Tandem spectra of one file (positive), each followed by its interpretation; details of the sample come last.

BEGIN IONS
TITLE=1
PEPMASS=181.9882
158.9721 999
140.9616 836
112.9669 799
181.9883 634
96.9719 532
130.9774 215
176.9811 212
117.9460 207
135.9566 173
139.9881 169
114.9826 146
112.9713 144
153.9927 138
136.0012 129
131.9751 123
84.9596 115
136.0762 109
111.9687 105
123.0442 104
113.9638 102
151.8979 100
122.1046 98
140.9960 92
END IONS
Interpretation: Reads as inorganic or metal-containing ion. RT 14.3 min.

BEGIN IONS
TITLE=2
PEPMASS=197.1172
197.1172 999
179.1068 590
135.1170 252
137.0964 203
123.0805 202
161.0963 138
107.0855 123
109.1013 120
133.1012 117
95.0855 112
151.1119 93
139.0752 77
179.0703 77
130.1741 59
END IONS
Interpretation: Tentatively Loliolide, CC1(C)CC(O)CC2(C)OC(=O)C=C12 or a related isomer (C11H16O3, [M+H]+). RT 16.8 min.
Fragment ions: 95.0855 C7H11+; 107.0855 C8H11+ (C3H6O3 lost); 109.1013 C8H13+ (C3H4O3 lost); 123.0805 C8H11O+ (C3H6O2 lost); 133.1012 C10H13+ (CH2O2 + H2O lost); 135.1170 C10H15+ (CH2O3 lost); 137.0964 C9H13O+ (C2H4O2 lost); 139.0752 C8H11O2+ (C3H6O lost); 151.1119 C10H15O+ (CH2O2 lost); 161.0963 C11H13O+ (2 H2O lost); 179.1068 C11H15O2+ (H2O lost); 197.1172 C11H17O3+ (precursor)
Possible structures for C11H16O3 [M+H]+ (probability): Loliolide, CC1(C)CC(O)CC2(C)OC(=O)C=C12 34%; something else 66%

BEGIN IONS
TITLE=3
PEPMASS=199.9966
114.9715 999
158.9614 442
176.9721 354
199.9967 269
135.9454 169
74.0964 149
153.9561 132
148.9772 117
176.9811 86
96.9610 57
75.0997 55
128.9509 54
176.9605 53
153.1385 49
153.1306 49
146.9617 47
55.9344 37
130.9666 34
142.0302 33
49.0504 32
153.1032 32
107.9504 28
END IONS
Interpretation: Reads as inorganic or metal-containing ion. RT 16.1 min.

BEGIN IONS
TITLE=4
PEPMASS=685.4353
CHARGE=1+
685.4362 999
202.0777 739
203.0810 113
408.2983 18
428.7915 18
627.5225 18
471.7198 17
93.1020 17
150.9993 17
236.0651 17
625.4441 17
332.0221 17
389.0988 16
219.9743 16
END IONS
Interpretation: Tentatively Tris(2,4-di-tert-butylphenyl)phosphate, CC(C)(C)c1ccc(OP(=O)(Oc2ccc(C(C)(C)C)cc2C(C)(C)C)Oc2ccc(C(C)(C)C)cc2C(C)(C)C)c(C(C)(C)C)c1 (C42H63O4P, [M+Na]+). Class: Organic phosphoric acids and derivatives. This ion alone may not settle the call. RT 13.9 min.

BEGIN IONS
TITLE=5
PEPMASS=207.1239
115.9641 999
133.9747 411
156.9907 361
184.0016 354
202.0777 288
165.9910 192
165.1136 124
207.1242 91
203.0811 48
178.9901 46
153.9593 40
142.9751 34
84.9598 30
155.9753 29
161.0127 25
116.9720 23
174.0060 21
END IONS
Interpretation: Tentative composition C10H15N4O+. This ion alone may not settle the call. Much of the strong signal is not assigned to this ion. RT 14.2 min.

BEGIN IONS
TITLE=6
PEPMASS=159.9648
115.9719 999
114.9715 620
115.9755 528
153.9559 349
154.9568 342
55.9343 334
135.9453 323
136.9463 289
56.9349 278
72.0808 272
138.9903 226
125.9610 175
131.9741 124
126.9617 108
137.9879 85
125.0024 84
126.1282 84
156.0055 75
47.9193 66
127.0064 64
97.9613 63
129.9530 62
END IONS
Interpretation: Reads as inorganic or metal-containing ion. RT 14.5 min.

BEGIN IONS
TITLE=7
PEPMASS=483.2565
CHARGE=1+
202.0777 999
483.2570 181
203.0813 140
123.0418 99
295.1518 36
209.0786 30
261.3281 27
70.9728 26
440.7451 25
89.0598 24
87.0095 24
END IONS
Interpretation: Unassigned. RT 13.8 min.

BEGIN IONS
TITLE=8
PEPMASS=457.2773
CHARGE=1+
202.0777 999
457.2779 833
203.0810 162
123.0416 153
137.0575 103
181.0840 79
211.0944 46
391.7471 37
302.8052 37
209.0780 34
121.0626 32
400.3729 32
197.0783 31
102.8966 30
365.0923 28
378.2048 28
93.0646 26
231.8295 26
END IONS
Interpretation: Ranked ion formulas (unconfirmed): C22H42NaO8+ 0.46. RT 14.1 min.

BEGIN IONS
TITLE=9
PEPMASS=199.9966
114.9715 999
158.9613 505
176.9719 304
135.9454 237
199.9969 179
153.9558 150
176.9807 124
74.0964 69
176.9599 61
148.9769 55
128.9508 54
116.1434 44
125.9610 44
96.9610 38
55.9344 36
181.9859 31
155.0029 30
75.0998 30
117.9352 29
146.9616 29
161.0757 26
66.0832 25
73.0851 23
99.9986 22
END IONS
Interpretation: Reads as inorganic or metal-containing ion. RT 15.7 min.

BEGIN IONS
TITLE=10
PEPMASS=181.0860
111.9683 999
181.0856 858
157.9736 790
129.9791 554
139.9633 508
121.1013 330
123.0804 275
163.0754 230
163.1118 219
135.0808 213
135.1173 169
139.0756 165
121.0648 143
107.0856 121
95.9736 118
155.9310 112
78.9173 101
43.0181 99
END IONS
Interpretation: Composition C10H13O3+; not identified further. Much of the strong signal is not assigned to this ion. RT 16.7 min.

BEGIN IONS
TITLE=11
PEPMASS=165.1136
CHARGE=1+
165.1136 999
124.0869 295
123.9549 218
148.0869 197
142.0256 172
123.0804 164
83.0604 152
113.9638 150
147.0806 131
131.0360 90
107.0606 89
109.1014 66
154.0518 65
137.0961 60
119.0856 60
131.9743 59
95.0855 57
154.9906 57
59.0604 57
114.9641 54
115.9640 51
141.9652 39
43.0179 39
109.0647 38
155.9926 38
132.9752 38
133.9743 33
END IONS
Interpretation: Tentative composition C8H13N4+. RT 14.2 min.

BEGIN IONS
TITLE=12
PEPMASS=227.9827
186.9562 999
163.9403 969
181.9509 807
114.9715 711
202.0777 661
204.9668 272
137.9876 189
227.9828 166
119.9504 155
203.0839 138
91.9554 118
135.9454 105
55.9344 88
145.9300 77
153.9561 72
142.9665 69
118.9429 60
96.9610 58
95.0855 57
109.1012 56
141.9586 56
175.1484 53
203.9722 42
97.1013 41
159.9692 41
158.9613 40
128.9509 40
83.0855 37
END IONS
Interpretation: Reads as inorganic or metal-containing ion. RT 14.3 min.

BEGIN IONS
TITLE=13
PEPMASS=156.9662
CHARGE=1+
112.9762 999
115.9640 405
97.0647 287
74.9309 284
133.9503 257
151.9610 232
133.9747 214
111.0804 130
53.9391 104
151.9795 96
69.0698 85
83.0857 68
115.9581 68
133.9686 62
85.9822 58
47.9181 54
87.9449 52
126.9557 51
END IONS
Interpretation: Reads as inorganic or metal-containing ion. RT 15.8 min.

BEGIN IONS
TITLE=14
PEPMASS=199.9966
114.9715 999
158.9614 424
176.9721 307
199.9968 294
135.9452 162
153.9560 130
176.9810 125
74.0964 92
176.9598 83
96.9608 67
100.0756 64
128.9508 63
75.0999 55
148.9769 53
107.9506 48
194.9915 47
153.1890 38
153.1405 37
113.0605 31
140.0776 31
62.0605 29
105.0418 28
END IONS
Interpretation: Reads as inorganic or metal-containing ion. RT 16.8 min.

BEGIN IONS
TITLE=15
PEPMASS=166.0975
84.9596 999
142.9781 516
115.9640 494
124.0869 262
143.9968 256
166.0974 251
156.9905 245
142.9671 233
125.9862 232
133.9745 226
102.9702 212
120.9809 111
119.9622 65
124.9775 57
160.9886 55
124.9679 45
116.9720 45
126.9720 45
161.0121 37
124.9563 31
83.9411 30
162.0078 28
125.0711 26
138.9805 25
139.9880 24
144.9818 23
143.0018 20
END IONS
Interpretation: Composition C8H12N3O+; not identified further. A better scan would help confirm this. Much of the strong signal is not assigned to this ion. RT 14.2 min.

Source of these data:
MS platform: Orbitrap Exploris 480
Study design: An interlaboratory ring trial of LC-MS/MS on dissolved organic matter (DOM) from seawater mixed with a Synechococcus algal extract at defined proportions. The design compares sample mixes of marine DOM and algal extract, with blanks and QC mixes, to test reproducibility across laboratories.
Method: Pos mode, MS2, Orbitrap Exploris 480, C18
Run type: blank
Dataset: DOM Interlab Ring Trial LCMS - Lab 26
Repository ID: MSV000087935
